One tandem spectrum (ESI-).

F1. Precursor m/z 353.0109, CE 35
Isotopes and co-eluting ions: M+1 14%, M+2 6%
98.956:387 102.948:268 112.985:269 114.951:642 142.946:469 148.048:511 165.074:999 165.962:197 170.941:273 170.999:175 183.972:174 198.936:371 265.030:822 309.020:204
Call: Reads as inorganic or metal-containing ion. RT = 248 s

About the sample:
Organism: Homo sapiens
Acquired on: Thermo Orbitrap Fusion Lumos Tribrid
Method: reversed-phase negative
Clinical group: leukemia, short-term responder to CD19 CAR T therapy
Time: day 28 after CAR T infusion
Material: bone marrow serum
Treatment: CD19 CAR T cell therapy
Sample: sample source: Bone marrow serum
Data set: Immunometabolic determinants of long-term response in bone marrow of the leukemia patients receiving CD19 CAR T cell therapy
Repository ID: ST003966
